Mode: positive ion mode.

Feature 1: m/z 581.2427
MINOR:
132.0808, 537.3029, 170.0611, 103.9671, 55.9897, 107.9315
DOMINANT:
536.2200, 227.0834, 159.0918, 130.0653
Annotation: Mass differences fit CH3NO to 536.2200. By mass alone: 159.0918 C10H11N2+, 132.0808 C9H10N+, 130.0653 C9H8N+. Often a marker: 159.0918 (tryptophan immonium), 130.0653 (indole methylene); isomers are possible. RT 381 s.

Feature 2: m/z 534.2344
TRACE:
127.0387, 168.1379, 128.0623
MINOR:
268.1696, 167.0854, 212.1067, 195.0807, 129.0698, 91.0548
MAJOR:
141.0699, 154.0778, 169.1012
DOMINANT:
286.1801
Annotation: Best ion formula, uncertain: C27H36NO10+. RT 381 s.
Fragment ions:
  91.0548: C7H7+
  129.0698: C10H9+
  141.0699: C11H9+
  154.0778: C12H10+•
  167.0854: C13H11+
  169.1012: C13H13+
  195.0807: C14H11O+
  212.1067: C14H14NO+
  268.1696: C18H22NO+
  286.1801: C18H24NO2+

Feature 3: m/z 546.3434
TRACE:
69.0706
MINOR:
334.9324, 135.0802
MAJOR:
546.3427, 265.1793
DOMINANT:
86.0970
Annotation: Best ion formula, uncertain: C31H48NO7+. RT 400 s.
Fragment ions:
  86.0970: C5H12N+
  135.0802: C9H11O+
  265.1793: C16H25O3+
  546.3427: precursor

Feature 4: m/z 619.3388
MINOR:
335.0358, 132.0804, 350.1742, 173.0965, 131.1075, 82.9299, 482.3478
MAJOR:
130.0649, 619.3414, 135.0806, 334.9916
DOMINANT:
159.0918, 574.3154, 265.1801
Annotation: By mass alone: 159.0918 C10H11N2+, 135.0806 C9H11O+, 132.0804 C9H10N+, 131.1075 C7H15O2+, 130.0649 C9H8N+. Often a marker: 159.0918 (tryptophan immonium), 130.0649 (indole methylene); isomers are possible. RT 406 s.

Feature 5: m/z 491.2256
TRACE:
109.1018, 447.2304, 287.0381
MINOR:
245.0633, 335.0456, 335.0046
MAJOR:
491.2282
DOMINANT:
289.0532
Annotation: Ion C24H36NaO9+, likely [M+Na]+ of C24H36O9; structure open. A better scan would help confirm this. RT 434 s.
Fragment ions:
  245.0633: C8H14NaO7+
  289.0532: C9H14NaO9+
  491.2282: precursor

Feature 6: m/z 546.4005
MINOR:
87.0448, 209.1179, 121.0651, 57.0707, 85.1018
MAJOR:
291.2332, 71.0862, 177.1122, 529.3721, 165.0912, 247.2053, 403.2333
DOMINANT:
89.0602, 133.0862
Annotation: Tentatively CCCCCCCCCc1ccc(OCCOCCOCCOCCOCCOCCOCCO)cc1 (C29H52O8, [M+NH4]+). RT 439 s.
Chance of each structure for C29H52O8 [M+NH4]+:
  54% CCCCCCCCCc1ccc(OCCOCCOCCOCCOCCOCCOCCO)cc1
  9% CCCCCCC(C)(C)c1ccc(OCCOCCOCCOCCOCCOCCOCCO)cc1
  4% CCC(C)CCC(CC)c1ccc(OCCOCCOCCOCCOCCOCCOCCO)cc1
  33% none of these
Fragment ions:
  57.0707: C4H9+
  71.0862: C5H11+
  85.1018: C6H13+
  87.0448: C4H7O2+
  121.0651: C8H9O+
  165.0912: C10H13O2+
  209.1179: C12H17O3+
  247.2053: C17H27O+
  291.2332: C19H31O2+
  403.2333: C20H35O8+
  529.3721: C29H53O8+ (NH3 lost)

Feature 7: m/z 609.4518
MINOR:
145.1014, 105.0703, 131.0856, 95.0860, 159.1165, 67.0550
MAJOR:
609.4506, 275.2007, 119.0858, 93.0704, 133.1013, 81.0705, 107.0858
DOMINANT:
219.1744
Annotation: Best ion formula, uncertain: C39H61O5+. RT 442 s.
Fragment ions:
  67.0550: C5H7+
  81.0705: C6H9+
  93.0704: C7H9+
  95.0860: C7H11+
  105.0703: C8H9+
  107.0858: C8H11+
  119.0858: C9H11+
  131.0856: C10H11+
  133.1013: C10H13+
  145.1014: C11H13+
  159.1165: C12H15+
  219.1744: C15H23O+
  275.2007: C18H27O2+
  609.4506: precursor

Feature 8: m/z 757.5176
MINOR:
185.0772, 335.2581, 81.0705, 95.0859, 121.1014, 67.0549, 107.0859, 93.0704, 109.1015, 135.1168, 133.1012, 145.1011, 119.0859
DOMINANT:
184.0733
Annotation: By mass alone: 135.1168 C10H15+, 121.1014 C9H13+, 109.1015 C8H13+, 107.0859 C8H11+, 95.0859 C7H11+, 93.0704 C7H9+, 81.0705 C6H9+, 67.0549 C5H7+. RT 455 s.

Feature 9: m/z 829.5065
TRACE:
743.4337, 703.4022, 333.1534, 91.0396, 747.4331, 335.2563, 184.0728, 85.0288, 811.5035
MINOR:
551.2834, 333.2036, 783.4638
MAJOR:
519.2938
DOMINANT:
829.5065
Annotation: Mass differences fit C2H6O to 783.4638. By mass alone: 91.0396 C3H7O3+. RT 456 s.

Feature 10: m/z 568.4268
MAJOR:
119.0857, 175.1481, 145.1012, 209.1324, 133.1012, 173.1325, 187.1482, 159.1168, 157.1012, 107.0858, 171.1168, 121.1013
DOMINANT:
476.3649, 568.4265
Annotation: Tentative formulas, best first: C38H54N3O+ 0.11. By mass alone: 173.1325 C13H17+, 171.1168 C13H15+, 159.1168 C12H15+, 157.1012 C12H13+, 145.1012 C11H13+, 133.1012 C10H13+, 121.1013 C9H13+, 119.0857 C9H11+, 107.0858 C8H11+. RT 466 s.

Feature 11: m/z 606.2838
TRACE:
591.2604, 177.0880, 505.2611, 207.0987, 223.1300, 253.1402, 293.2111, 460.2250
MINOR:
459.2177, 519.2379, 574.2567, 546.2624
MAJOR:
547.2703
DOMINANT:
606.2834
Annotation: Mass differences fit CH4O to 574.2567, C2H4O2 to 546.2624. RT 466 s.

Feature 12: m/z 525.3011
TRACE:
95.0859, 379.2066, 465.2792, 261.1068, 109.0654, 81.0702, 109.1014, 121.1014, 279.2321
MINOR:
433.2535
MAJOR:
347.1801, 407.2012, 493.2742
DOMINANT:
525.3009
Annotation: Tentative formulas, best first: C35H41O4+ 0.28. Mass differences fit CH4O to 493.2742, C2H4O2 to 465.2792. By mass alone: 109.1014 C8H13+, 109.0654 C7H9O+, 95.0859 C7H11+, 81.0702 C6H9+. RT 477 s.

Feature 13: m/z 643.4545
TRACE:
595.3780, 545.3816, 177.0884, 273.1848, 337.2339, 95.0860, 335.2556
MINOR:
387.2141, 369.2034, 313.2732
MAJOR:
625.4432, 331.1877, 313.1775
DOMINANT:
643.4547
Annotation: Best ion formula, uncertain: C37H64NaO7+. RT 496 s.
Fragment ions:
  95.0860: C7H11+
  177.0884: C9H14NaO2+
  273.1848: C18H25O2+
  313.1775: C18H26NaO3+
  313.2732: C19H37O3+
  331.1877: C18H28NaO4+
  335.2556: C19H36NaO3+
  337.2339: C18H34NaO4+
  369.2034: C21H30NaO4+
  387.2141: C21H32NaO5+
  625.4432: C37H62NaO6+ (H2O lost)
  643.4547: precursor

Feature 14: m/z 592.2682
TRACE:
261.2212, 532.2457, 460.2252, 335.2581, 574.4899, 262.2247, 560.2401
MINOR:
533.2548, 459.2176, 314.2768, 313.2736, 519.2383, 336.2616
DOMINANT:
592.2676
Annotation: Mass differences fit C2H4O2 to 532.2457, C5H8O4 to 460.2252. RT 498 s.

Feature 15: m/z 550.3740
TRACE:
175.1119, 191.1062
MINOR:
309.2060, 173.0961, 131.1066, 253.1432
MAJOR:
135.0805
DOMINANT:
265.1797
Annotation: Tentatively CCCCOCCOCC(O)COc1ccc(C(C)(C)c2ccc(OCC(O)COCCCC)cc2)cc1 (C31H48O7, [M+NH4]+). RT 503 s.
Chance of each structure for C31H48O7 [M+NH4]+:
  65% CCCCOCCOCC(O)COc1ccc(C(C)(C)c2ccc(OCC(O)COCCCC)cc2)cc1
  3% CC(C)COCCOCC(O)COc1ccc(C(C)(C)c2ccc(OCC(O)COCC(C)C)cc2)cc1 (in silico)
  32% none of these
Fragment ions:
  131.1066: C7H15O2+
  135.0805: C9H11O+
  173.0961: C12H13O+
  253.1432: C14H21O4+
  265.1797: C16H25O3+
  309.2060: C18H29O4+

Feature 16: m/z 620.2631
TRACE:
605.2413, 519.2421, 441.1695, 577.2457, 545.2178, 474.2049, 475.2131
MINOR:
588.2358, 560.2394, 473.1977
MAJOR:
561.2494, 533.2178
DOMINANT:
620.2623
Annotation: Tentative formulas, best first: C36H39NNaO7+ 0.09. Mass differences fit CH4O to 588.2358. RT 504 s.

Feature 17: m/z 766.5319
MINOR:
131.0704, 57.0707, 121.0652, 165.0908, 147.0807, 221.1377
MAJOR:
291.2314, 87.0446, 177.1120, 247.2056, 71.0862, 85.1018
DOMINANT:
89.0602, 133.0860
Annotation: Tentatively CCCCCCCCCc1ccc(OCCOCCOCCOCCOCCOCCOCCOCCOCCOCCOCCOCCO)cc1 or a related isomer (C39H72O13, [M+NH4]+). RT 507 s.
Chance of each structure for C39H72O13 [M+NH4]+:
  33% CCCCCCCCCc1ccc(OCCOCCOCCOCCOCCOCCOCCOCCOCCOCCOCCOCCO)cc1
  4% CCCCCCC(C)(C)c1ccc(OCCOCCOCCOCCOCCOCCOCCOCCOCCOCCOCCOCCO)cc1
  63% none of these
Fragment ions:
  57.0707: C4H9+
  71.0862: C5H11+
  85.1018: C6H13+
  87.0446: C4H7O2+
  89.0602: C4H9O2+
  121.0652: C8H9O+
  131.0704: C6H11O3+
  133.0860: C6H13O3+
  147.0807: C10H11O+
  165.0908: C10H13O2+
  177.1120: C8H17O4+
  221.1377: C10H21O5+
  247.2056: C17H27O+
  291.2314: C19H31O2+

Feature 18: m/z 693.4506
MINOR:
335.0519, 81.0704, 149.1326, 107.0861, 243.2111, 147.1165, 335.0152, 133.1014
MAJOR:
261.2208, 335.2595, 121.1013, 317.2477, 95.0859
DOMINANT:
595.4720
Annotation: A weak lead: PA 36:6, C39H65O8P, [M+H]+. RT 509 s.
Fragment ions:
  81.0704: C6H9+
  95.0859: C7H11+
  107.0861: C8H11+
  121.1013: C9H13+
  133.1014: C10H13+
  147.1165: C11H15+
  149.1326: C11H17+
  243.2111: C18H27+
  261.2208: C18H29O+
  317.2477: C21H33O2+
  335.2595: C21H35O3+
  595.4720: C39H63O4+ (H3PO4 lost)

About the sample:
Organism: Chrysanthemum
Instrument: Orbitrap Fusion
Sample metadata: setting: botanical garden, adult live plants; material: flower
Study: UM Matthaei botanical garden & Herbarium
